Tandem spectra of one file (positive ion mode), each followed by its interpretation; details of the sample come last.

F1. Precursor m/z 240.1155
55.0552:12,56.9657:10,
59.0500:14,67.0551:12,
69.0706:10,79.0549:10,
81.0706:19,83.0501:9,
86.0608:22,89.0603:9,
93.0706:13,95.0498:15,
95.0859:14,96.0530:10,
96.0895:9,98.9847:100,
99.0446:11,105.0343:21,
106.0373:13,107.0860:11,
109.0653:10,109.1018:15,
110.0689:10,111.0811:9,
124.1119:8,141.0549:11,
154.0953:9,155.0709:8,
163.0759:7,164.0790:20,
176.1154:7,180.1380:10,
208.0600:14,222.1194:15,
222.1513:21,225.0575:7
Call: Low-mass fragments fit 124.1119 C8H14N+, 111.0811 C7H11O+, 109.1018 C8H13+, 107.0860 C8H11+, 95.0859 C7H11+, 95.0498 C6H7O+, 93.0706 C7H9+, 86.0608 C4H8NO+, 83.0501 C5H7O+, 81.0706 C6H9+, 79.0549 C6H7+, 69.0706 C5H9+, 67.0551 C5H7+, 59.0500 C3H7O+, 55.0552 C4H7+. No formula scored well. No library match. Retention 4.3 min.

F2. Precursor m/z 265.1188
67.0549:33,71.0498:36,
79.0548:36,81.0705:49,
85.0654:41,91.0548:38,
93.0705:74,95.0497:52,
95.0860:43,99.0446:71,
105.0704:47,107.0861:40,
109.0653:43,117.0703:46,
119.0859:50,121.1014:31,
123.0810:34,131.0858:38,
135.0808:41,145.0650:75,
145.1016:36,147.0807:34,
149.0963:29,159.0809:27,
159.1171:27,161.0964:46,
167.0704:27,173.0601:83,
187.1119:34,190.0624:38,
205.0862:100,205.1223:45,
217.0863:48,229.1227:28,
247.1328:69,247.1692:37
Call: Tentative composition C13H17N2O4+. Retention 4.3 min.
Annotated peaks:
  m/z 67.0549 C5H7+
  m/z 71.0498 C4H7O+
  m/z 79.0548 C6H7+
  m/z 81.0705 C6H9+
  m/z 85.0654 C5H9O+
  m/z 91.0548 C7H7+
  m/z 93.0705 C7H9+
  m/z 95.0497 C6H7O+
  m/z 95.0860 C7H11+
  m/z 99.0446 C5H7O2+
  m/z 105.0704 C8H9+
  m/z 107.0861 C8H11+
  m/z 109.0653 C7H9O+
  m/z 117.0703 C9H9+
  m/z 119.0859 C9H11+
  m/z 121.1014 C9H13+
  m/z 123.0810 C8H11O+
  m/z 131.0858 C10H11+
  m/z 135.0808 C9H11O+
  m/z 145.0650 C10H9O+
  m/z 145.1016 C11H13+
  m/z 147.0807 C10H11O+
  m/z 149.0963 C10H13O+
  m/z 159.0809 C11H11O+
  m/z 159.1171 C12H15+
  m/z 161.0964 C11H13O+
  m/z 167.0704 C9H11O3+
  m/z 173.0601 C11H9O2+
  m/z 190.0624 C11H10O3+•
  m/z 205.0862 C12H13O3+

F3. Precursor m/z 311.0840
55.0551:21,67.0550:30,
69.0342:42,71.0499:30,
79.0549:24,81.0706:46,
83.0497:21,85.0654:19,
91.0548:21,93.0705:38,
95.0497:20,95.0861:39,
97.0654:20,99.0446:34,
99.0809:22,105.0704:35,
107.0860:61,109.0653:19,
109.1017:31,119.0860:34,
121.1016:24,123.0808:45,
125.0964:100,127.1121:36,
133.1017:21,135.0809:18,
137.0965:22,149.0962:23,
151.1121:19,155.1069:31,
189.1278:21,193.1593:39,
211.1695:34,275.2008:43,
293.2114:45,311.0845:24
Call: [M+H]+ of C12H14N4O4S; a weak lead is Sulfadimethoxine, COc1cc(NS(=O)(=O)c2ccc(N)cc2)nc(OC)n1 or something close to it. This scan alone may not settle the call. Retention 4.3 min.
Annotated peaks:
  m/z 55.0551 C4H7+
  m/z 67.0550 C5H7+
  m/z 69.0342 C4H5O+
  m/z 71.0499 C4H7O+
  m/z 79.0549 C6H7+
  m/z 81.0706 C6H9+
  m/z 83.0497 C5H7O+
  m/z 85.0654 C5H9O+
  m/z 91.0548 C7H7+
  m/z 93.0705 C7H9+
  m/z 95.0497 C6H7O+
  m/z 95.0861 C7H11+
  m/z 97.0654 C6H9O+
  m/z 99.0446 C5H7O2+
  m/z 99.0809 C6H11O+
  m/z 105.0704 C8H9+
  m/z 107.0860 C8H11+
  m/z 109.0653 C7H9O+
  m/z 109.1017 C8H13+
  m/z 119.0860 C9H11+
  m/z 121.1016 C9H13+
  m/z 123.0808 C8H11O+
  m/z 125.0964 C8H13O+
  m/z 133.1017 C10H13+
  m/z 135.0809 C9H11O+
  m/z 137.0965 C9H13O+
  m/z 149.0962 C10H13O+
  m/z 151.1121 C10H15O+
  m/z 155.1069 C9H15O2+
  m/z 311.0845 precursor
Structure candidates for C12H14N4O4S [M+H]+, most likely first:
  0.23 Sulfadimethoxine, COc1cc(NS(=O)(=O)c2ccc(N)cc2)nc(OC)n1
  0.05 Sulfadoxine, COc1ncnc(NS(=O)(=O)c2ccc(N)cc2)c1OC
  0.04 sulphamoprine, COc1cc(OC)nc(NS(=O)(=O)c2ccc(N)cc2)n1
  0.68 none of these

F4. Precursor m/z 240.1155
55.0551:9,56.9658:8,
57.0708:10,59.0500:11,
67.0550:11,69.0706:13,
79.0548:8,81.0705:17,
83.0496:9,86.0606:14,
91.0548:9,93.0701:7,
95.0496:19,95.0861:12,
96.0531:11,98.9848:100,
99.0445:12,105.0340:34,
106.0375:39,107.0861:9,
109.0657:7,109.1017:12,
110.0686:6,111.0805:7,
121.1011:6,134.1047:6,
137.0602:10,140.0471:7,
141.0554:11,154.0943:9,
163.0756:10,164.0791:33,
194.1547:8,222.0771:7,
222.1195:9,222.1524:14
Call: Low-mass fragments fit 121.1011 C9H13+, 109.1017 C8H13+, 109.0657 C7H9O+, 107.0861 C8H11+, 95.0861 C7H11+, 93.0701 C7H9+, 91.0548 C7H7+, 86.0606 C4H8NO+, 81.0705 C6H9+, 79.0548 C6H7+, 69.0706 C5H9+, 67.0550 C5H7+, 59.0500 C3H7O+, 57.0708 C4H9+, 55.0551 C4H7+. No formula scored well. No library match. Retention 4.3 min.

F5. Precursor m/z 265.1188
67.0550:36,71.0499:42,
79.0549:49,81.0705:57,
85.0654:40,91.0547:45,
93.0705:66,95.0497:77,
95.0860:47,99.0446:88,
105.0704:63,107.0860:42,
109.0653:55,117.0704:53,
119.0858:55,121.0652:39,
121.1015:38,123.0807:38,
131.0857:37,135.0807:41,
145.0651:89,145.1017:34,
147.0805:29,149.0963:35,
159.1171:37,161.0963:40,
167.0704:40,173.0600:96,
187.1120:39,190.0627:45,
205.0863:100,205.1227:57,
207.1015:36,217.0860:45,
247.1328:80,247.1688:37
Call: Tentative composition C13H17N2O4+. Retention 4.3 min.
Annotated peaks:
  m/z 67.0550 C5H7+
  m/z 71.0499 C4H7O+
  m/z 79.0549 C6H7+
  m/z 81.0705 C6H9+
  m/z 85.0654 C5H9O+
  m/z 91.0547 C7H7+
  m/z 93.0705 C7H9+
  m/z 95.0497 C6H7O+
  m/z 95.0860 C7H11+
  m/z 99.0446 C5H7O2+
  m/z 105.0704 C8H9+
  m/z 107.0860 C8H11+
  m/z 109.0653 C7H9O+
  m/z 117.0704 C9H9+
  m/z 119.0858 C9H11+
  m/z 121.0652 C8H9O+
  m/z 121.1015 C9H13+
  m/z 123.0807 C8H11O+
  m/z 131.0857 C10H11+
  m/z 135.0807 C9H11O+
  m/z 145.0651 C10H9O+
  m/z 145.1017 C11H13+
  m/z 147.0805 C10H11O+
  m/z 149.0963 C10H13O+
  m/z 159.1171 C12H15+
  m/z 161.0963 C11H13O+
  m/z 167.0704 C9H11O3+
  m/z 173.0600 C11H9O2+
  m/z 190.0627 C11H10O3+•
  m/z 205.0863 C12H13O3+
  m/z 207.1015 C12H15O3+

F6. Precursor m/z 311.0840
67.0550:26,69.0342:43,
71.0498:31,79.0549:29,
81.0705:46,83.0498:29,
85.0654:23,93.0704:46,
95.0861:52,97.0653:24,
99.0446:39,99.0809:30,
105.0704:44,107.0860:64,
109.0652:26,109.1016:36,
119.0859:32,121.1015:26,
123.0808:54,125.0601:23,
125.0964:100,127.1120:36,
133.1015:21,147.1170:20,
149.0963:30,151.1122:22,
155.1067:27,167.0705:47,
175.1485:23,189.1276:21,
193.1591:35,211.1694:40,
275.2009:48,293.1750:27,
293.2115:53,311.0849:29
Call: [M+H]+ of C12H14N4O4S; a weak lead is Sulfadimethoxine, COc1cc(NS(=O)(=O)c2ccc(N)cc2)nc(OC)n1 or something close to it. This scan alone may not settle the call. Retention 4.3 min.
Annotated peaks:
  m/z 67.0550 C5H7+
  m/z 69.0342 C4H5O+
  m/z 71.0498 C4H7O+
  m/z 79.0549 C6H7+
  m/z 81.0705 C6H9+
  m/z 83.0498 C5H7O+
  m/z 85.0654 C5H9O+
  m/z 93.0704 C7H9+
  m/z 95.0861 C7H11+
  m/z 97.0653 C6H9O+
  m/z 99.0446 C5H7O2+
  m/z 99.0809 C6H11O+
  m/z 105.0704 C8H9+
  m/z 107.0860 C8H11+
  m/z 109.0652 C7H9O+
  m/z 109.1016 C8H13+
  m/z 119.0859 C9H11+
  m/z 121.1015 C9H13+
  m/z 123.0808 C8H11O+
  m/z 125.0601 C7H9O2+
  m/z 125.0964 C8H13O+
  m/z 133.1015 C10H13+
  m/z 149.0963 C10H13O+
  m/z 151.1122 C10H15O+
  m/z 155.1067 C9H15O2+
  m/z 167.0705 C9H11O3+
  m/z 189.1276 C11H15N3+•
  m/z 311.0849 precursor
Structure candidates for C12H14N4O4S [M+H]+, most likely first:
  0.27 Sulfadimethoxine, COc1cc(NS(=O)(=O)c2ccc(N)cc2)nc(OC)n1
  0.06 Sulfadoxine, COc1ncnc(NS(=O)(=O)c2ccc(N)cc2)c1OC
  0.04 sulphamoprine, COc1cc(OC)nc(NS(=O)(=O)c2ccc(N)cc2)n1
  0.63 none of these

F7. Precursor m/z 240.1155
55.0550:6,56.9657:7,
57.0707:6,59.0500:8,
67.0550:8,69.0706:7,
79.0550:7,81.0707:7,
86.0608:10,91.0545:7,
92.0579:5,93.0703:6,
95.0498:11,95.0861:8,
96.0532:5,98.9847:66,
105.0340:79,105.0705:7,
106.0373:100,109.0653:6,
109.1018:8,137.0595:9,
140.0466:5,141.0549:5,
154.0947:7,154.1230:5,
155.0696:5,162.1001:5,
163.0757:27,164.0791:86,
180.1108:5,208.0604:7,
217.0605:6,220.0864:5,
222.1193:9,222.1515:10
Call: Low-mass fragments fit 109.1018 C8H13+, 105.0705 C8H9+, 95.0861 C7H11+, 95.0498 C6H7O+, 93.0703 C7H9+, 91.0545 C7H7+, 86.0608 C4H8NO+, 81.0707 C6H9+, 79.0550 C6H7+, 69.0706 C5H9+, 67.0550 C5H7+, 59.0500 C3H7O+, 57.0707 C4H9+, 55.0550 C4H7+. No formula scored well. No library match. Retention 4.3 min.

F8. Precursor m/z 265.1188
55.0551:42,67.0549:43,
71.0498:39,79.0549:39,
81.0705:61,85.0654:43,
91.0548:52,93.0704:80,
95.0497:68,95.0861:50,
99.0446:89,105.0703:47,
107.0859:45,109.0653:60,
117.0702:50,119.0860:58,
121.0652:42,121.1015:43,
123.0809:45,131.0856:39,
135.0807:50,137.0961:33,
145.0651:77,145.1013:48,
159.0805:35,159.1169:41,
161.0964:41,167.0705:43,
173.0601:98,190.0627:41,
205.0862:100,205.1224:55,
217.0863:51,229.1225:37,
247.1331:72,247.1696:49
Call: Tentative composition C13H17N2O4+. Retention 4.3 min.
Annotated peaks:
  m/z 55.0551 C4H7+
  m/z 67.0549 C5H7+
  m/z 71.0498 C4H7O+
  m/z 79.0549 C6H7+
  m/z 81.0705 C6H9+
  m/z 85.0654 C5H9O+
  m/z 91.0548 C7H7+
  m/z 93.0704 C7H9+
  m/z 95.0497 C6H7O+
  m/z 95.0861 C7H11+
  m/z 99.0446 C5H7O2+
  m/z 105.0703 C8H9+
  m/z 107.0859 C8H11+
  m/z 109.0653 C7H9O+
  m/z 117.0702 C9H9+
  m/z 119.0860 C9H11+
  m/z 121.0652 C8H9O+
  m/z 121.1015 C9H13+
  m/z 123.0809 C8H11O+
  m/z 131.0856 C10H11+
  m/z 135.0807 C9H11O+
  m/z 137.0961 C9H13O+
  m/z 145.0651 C10H9O+
  m/z 145.1013 C11H13+
  m/z 159.0805 C11H11O+
  m/z 159.1169 C12H15+
  m/z 161.0964 C11H13O+
  m/z 167.0705 C9H11O3+
  m/z 173.0601 C11H9O2+
  m/z 190.0627 C11H10O3+•
  m/z 205.0862 C12H13O3+

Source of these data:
Source given for the study: chemicals
Acquired on: Q Exactive Plus
Material: carnitine
Dose: 1 uM
Setting: Glass surface
Time: 45 min
Title: Swabbing Project Massive Documents data
